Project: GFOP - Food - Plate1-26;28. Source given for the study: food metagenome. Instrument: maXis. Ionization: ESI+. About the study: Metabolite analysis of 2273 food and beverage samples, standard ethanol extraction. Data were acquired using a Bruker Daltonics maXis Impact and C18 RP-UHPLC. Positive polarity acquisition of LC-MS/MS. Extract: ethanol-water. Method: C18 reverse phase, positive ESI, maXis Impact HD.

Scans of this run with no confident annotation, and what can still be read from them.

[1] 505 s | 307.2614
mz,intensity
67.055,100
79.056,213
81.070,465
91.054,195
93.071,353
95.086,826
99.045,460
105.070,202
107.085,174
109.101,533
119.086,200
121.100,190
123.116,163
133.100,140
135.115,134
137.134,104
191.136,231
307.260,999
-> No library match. Formula candidates: C20H35O2+ (78% of fragment height). By mass alone: 109.101 C8H13+, 105.070 C8H9+, 95.086 C7H11+, 93.071 C7H9+, 91.054 C7H7+, 81.070 C6H9+, 67.055 C5H7+.

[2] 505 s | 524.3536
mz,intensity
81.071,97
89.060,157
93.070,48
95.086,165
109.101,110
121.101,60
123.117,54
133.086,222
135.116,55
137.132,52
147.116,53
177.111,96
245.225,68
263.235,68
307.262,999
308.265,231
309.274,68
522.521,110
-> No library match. No formula scored well. By mass alone: 123.117 C9H15+, 109.101 C8H13+, 95.086 C7H11+, 89.060 C4H9O2+, 81.071 C6H9+.

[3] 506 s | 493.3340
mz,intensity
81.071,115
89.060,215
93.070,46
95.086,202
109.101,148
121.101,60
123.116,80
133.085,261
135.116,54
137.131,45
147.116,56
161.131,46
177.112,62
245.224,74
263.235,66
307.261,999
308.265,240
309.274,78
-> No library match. No formula scored well. By mass alone: 109.101 C8H13+, 95.086 C7H11+, 89.060 C4H9O2+, 81.071 C6H9+.

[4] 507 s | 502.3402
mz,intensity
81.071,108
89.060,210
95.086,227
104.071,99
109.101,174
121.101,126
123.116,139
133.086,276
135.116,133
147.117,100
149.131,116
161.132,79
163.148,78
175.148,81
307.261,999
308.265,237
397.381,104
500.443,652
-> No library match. No formula scored well. By mass alone: 163.148 C12H19+, 147.117 C11H15+, 121.101 C9H13+, 109.101 C8H13+, 104.071 C4H10NO2+, 95.086 C7H11+, 89.060 C4H9O2+, 81.071 C6H9+.

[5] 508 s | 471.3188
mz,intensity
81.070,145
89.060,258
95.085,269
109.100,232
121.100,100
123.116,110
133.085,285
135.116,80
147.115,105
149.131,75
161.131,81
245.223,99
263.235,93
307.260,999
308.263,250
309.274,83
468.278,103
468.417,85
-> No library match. No formula scored well. By mass alone: 95.085 C7H11+, 89.060 C4H9O2+, 81.070 C6H9+.

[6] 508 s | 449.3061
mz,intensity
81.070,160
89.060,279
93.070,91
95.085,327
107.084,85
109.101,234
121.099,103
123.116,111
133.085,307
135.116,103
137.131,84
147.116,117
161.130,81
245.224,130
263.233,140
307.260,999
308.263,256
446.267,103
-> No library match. No formula scored well. By mass alone: 109.101 C8H13+, 95.085 C7H11+, 93.070 C7H9+, 89.060 C4H9O2+, 81.070 C6H9+.

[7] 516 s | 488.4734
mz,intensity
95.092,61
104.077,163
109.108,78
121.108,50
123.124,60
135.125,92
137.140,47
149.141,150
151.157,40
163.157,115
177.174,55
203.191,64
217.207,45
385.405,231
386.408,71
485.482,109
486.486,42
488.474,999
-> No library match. No formula scored well. By mass alone: 149.141 C5H17N4O+.

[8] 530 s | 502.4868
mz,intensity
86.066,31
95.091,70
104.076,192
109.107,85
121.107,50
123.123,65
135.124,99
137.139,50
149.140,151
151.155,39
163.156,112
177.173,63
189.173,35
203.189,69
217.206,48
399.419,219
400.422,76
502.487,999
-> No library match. No formula scored well. By mass alone: 163.156 C6H19N4O+, 149.140 C5H17N4O+.

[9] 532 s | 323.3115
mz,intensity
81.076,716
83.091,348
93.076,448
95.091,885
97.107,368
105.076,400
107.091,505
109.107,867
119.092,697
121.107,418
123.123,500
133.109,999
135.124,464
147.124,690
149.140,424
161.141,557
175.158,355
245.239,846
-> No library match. No formula scored well. By mass alone: 149.140 C5H17N4O+.

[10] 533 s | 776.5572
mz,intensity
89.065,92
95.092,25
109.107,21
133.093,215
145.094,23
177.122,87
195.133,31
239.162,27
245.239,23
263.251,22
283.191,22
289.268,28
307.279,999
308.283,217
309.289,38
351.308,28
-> Ion formula probably C42H80O10P+. The selected precursor is its M+1 isotope peak.

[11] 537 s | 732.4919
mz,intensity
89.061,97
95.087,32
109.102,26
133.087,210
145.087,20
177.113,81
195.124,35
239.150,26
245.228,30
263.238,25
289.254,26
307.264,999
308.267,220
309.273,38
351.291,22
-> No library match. No formula scored well. By mass alone: 89.061 C4H9O2+.

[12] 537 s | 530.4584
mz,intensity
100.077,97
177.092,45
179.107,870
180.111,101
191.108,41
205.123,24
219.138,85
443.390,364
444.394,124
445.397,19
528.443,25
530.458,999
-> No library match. Formula candidates: C34H60NO3+ (77% of fragment height). The first would be C34H59NO3 as [M+H]+. Assuming C34H60NO3+: main product ions: 443.390 C30H51O2+, 219.138 C14H19O2+, 191.108 C12H15O2+, 179.107 C11H15O2+, 177.092 C11H13O2+, 100.077 C5H10NO+.

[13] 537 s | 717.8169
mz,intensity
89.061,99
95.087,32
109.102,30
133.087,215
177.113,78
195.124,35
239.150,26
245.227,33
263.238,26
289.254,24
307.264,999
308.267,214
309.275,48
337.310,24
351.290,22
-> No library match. No formula scored well. By mass alone: 89.061 C4H9O2+.

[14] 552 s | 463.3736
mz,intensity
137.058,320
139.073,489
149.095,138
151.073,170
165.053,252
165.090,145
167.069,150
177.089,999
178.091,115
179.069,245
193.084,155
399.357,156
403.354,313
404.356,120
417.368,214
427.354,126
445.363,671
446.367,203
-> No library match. No formula scored well. Losses from the precursor: H2O to 445.363, CH2O2 to 417.368, C2H4O2 to 403.354, CH2O2 + H2O to 399.357.

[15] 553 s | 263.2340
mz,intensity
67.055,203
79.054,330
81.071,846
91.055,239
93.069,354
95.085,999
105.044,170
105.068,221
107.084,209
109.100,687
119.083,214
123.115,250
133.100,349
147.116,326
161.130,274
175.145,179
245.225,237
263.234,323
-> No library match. No formula scored well.

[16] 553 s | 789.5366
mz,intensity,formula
89.060,58,
95.085,27,
109.100,21,
133.085,171,
177.110,75,
245.223,33,
263.234,43,C13H31N2O3+
289.250,24,
307.260,999,C15H35N2O4+
308.263,218,
309.269,42,
351.286,20,
-> Ion formula probably C41H78N2O10P+. Another ion of the same compound would help confirm this. Confidence 0.52.

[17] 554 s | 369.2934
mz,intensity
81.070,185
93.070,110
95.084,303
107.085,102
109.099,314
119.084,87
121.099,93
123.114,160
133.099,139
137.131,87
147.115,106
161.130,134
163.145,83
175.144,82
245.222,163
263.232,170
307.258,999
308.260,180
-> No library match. No formula scored well. By mass alone: 93.070 C7H9+, 81.070 C6H9+.

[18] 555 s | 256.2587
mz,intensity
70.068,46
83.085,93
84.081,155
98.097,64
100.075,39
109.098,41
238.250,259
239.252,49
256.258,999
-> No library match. No formula scored well. Losses from the precursor: H2O to 238.250.

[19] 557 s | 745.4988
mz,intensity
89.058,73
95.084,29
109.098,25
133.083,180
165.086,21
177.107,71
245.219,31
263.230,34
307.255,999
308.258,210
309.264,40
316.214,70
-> Ion formula probably C38H75NaO10P+.

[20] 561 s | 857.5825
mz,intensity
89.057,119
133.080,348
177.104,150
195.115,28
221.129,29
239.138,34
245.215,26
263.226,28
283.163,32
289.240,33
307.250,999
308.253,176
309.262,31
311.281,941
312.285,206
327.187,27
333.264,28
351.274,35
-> Tentatively the lipid PC 40:6 (C48H84NO8P, [M+Na]+). The selected precursor is its M+1 isotope peak. Confidence 0.53.

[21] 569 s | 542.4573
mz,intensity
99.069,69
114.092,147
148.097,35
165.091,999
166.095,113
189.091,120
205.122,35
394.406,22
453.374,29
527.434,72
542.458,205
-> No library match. Formula candidates: C35H60NO3+ (83% of fragment height). The first would be C35H59NO3 as [M+H]+. Assuming C35H60NO3+: fragments: 189.091 C12H13O2+, 165.091 C10H13O2+, 114.092 C6H12NO+.

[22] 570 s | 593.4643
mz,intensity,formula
89.062,65,
95.087,28,
133.087,79,
177.112,36,
263.238,22,
307.263,363,C20H35O2+
308.268,91,
311.295,999,C20H39O2+
312.299,238,
313.299,21,
590.478,21,
-> [M+H]+ of C32H64O9; a weak lead is CCCCCCCCCCCCCCCCCC(=O)OCCOCCOCCOCCOCCOCCOCCO or something close to it. Confidence 0.64.
Chance of each structure for C32H64O9 [M+H]+: CCCCCCCCCCCCCCCCCC(=O)OCCOCCOCCOCCOCCOCCOCCO 64%; not listed 36%

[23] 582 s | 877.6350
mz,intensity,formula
87.049,23,
89.064,125,
131.076,28,
133.092,387,
134.095,29,
145.092,35,
175.104,33,
177.119,202,
221.147,51,
245.236,41,
263.248,53,C17H31N2+
265.174,20,
289.265,24,
307.276,999,C19H35N2O+
308.280,227,
309.284,34,
351.303,25,
-> Ion formula probably C46H89N2O13+. Another ion of the same compound would help confirm this. Confidence 0.59.

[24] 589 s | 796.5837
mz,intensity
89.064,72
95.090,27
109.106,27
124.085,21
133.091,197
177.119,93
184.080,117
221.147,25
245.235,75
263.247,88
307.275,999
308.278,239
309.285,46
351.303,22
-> The ion is C45H83NO8P+. This scan alone may not settle the call.

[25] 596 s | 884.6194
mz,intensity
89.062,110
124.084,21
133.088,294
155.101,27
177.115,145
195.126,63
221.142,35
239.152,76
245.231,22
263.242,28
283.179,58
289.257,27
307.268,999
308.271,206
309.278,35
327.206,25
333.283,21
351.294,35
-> The ion is C45H91NO13P+. Some main peaks are unassigned, so the spectrum may be mixed.
